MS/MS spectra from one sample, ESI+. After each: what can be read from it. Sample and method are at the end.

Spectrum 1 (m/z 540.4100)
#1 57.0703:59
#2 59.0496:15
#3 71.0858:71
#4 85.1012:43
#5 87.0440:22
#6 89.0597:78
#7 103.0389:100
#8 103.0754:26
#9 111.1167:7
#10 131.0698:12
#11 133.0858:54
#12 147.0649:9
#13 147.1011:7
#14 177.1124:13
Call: [M+NH4]+ of C27H54O9; a weak lead is CCCCCCCCCCCCCOCCOCCOCCOCCOCCOCCOCC(=O)O or something close to it. Class: Carboxylic acids and derivatives. Observed at 429 s.
Fragment ions: 57.0703 C4H9+ | 59.0496 C3H7O+ | 71.0858 C5H11+ | 85.1012 C6H13+ | 87.0440 C4H7O2+ | 89.0597 C4H9O2+ | 103.0389 C4H7O3+ | 103.0754 C5H11O2+ | 111.1167 C8H15+ | 131.0698 C6H11O3+ | 133.0858 C6H13O3+ | 147.0649 C6H11O4+ | 147.1011 C7H15O3+ | 177.1124 C8H17O4+
Candidates for C27H54O9 [M+NH4]+, with the chance of each: CCCCCCCCCCCCCOCCOCCOCCOCCOCCOCCOCC(=O)O: 68% | none of these: 32%

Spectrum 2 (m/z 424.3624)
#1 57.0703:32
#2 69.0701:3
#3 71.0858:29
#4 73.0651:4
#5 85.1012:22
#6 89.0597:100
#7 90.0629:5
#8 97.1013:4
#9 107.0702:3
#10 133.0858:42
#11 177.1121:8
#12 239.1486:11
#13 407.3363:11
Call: [M+NH4]+ of C22H46O6; a weak lead is Laureth-5, CCCCCCCCCCCCOCCOCCOCCOCCOCCO or something close to it. Class: Organooxygen compounds. Observed at 430 s.
Fragment ions: 57.0703 C4H9+ | 71.0858 C5H11+ | 73.0651 C4H9O+ | 85.1012 C6H13+ | 97.1013 C7H13+ | 239.1486 C10H23O6+ | 407.3363 C22H47O6+ (NH3 lost)
Candidates for C22H46O6 [M+NH4]+, with the chance of each: Laureth-5, CCCCCCCCCCCCOCCOCCOCCOCCOCCO: 69% | CCCCCC(C)CCCCCOCCOCCOCCOCCOCCO: 7% | CCCCCCCCC(C)CCOCCOCCOCCOCCOCCO: 6% | CCCCCCC(C)CCCCOCCOCCOCCOCCOCCO: 3% | none of these: 15%

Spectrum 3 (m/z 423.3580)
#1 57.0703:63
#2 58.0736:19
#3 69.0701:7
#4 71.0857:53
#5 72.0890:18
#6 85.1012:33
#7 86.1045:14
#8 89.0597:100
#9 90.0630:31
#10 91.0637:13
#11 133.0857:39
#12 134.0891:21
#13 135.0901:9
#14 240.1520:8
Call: Tentative composition C25H47N2O3+. Observed at 431 s.
Fragment ions: 57.0703 C4H9+ | 69.0701 C5H9+ | 71.0857 C5H11+ | 85.1012 C6H13+

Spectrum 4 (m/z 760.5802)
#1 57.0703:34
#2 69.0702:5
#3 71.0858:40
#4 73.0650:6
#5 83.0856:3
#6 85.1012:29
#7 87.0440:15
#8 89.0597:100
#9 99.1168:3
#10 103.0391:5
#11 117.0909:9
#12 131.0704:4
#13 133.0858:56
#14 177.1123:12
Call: [M+NH4]+ of C38H78O13; a weak lead is CCCCCCCCCCCCCCOCCOCCOCCOCCOCCOCCOCCOCCOCCOCCOCCOCCO or something close to it. Class: Organooxygen compounds. Observed at 431 s.
Fragment ions: 57.0703 C4H9+ | 69.0702 C5H9+ | 71.0858 C5H11+ | 73.0650 C4H9O+ | 85.1012 C6H13+ | 87.0440 C4H7O2+ | 89.0597 C4H9O2+ | 103.0391 C4H7O3+ | 117.0909 C6H13O2+ | 133.0858 C6H13O3+ | 177.1123 C8H17O4+
Candidates for C38H78O13 [M+NH4]+, with the chance of each: CCCCCCCCCCCCCCOCCOCCOCCOCCOCCOCCOCCOCCOCCOCCOCCOCCO: 53% | none of these: 47%

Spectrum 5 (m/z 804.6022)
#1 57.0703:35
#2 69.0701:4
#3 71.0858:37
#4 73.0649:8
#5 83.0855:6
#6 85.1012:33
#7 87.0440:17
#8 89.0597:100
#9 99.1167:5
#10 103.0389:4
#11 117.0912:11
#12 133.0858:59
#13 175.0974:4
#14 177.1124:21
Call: [M+NH4]+ of C40H82O14; a weak lead is CCCCCCCCCCCCCCOCCOCCOCCOCCOCCOCCOCCOCCOCCOCCOCCOCCOCCO or something close to it. Class: Organooxygen compounds. Observed at 432 s.
Fragment ions: 57.0703 C4H9+ | 69.0701 C5H9+ | 71.0858 C5H11+ | 73.0649 C4H9O+ | 83.0855 C6H11+ | 85.1012 C6H13+ | 87.0440 C4H7O2+ | 89.0597 C4H9O2+ | 99.1167 C7H15+ | 117.0912 C6H13O2+ | 133.0858 C6H13O3+ | 177.1124 C8H17O4+
Candidates for C40H82O14 [M+NH4]+, with the chance of each: CCCCCCCCCCCCCCOCCOCCOCCOCCOCCOCCOCCOCCOCCOCCOCCOCCOCCO: 52% | none of these: 48%

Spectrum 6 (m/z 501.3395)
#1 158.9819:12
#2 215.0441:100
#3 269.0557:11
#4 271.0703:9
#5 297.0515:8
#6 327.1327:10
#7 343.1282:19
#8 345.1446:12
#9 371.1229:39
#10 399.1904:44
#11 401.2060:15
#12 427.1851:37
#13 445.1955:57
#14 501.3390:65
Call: Ion formula C25H50NaO8+; adduct and structure open. This scan alone may not settle the call. Observed at 432 s.

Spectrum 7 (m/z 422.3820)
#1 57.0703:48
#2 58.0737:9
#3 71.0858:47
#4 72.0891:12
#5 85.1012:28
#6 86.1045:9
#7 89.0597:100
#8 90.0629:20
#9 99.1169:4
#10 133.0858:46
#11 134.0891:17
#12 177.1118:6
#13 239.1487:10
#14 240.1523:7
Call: [M+NH4]+ of C23H48O5; a weak lead is 2-[2-[2-(2-pentadecoxyethoxy)ethoxy]ethoxy]ethanol, CCCCCCCCCCCCCCCOCCOCCOCCOCCO or something close to it. Class: Organooxygen compounds. Observed at 432 s.
Fragment ions: 57.0703 C4H9+ | 71.0858 C5H11+ | 85.1012 C6H13+
Candidates for C23H48O5 [M+NH4]+, with the chance of each: 2-[2-[2-(2-pentadecoxyethoxy)ethoxy]ethoxy]ethanol, CCCCCCCCCCCCCCCOCCOCCOCCOCCO: 60% | none of these: 40%

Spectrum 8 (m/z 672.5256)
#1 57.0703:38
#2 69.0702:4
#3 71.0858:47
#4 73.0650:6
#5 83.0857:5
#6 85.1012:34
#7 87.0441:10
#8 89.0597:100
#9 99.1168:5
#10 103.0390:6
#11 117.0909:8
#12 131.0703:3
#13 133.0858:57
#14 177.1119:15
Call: [M+NH4]+ of C34H70O11; a weak lead is CCCCCCCCCCCCCCOCCOCCOCCOCCOCCOCCOCCOCCOCCOCCO or something close to it. Class: Organooxygen compounds. Observed at 434 s.
Fragment ions: 57.0703 C4H9+ | 69.0702 C5H9+ | 71.0858 C5H11+ | 73.0650 C4H9O+ | 83.0857 C6H11+ | 85.1012 C6H13+ | 87.0441 C4H7O2+ | 89.0597 C4H9O2+ | 99.1168 C7H15+ | 103.0390 C4H7O3+ | 117.0909 C6H13O2+ | 133.0858 C6H13O3+ | 177.1119 C8H17O4+
Candidates for C34H70O11 [M+NH4]+, with the chance of each: CCCCCCCCCCCCCCOCCOCCOCCOCCOCCOCCOCCOCCOCCOCCO: 60% | none of these: 40%

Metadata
Source given for the study: environmental samples
MS platform: Q Exactive
Sample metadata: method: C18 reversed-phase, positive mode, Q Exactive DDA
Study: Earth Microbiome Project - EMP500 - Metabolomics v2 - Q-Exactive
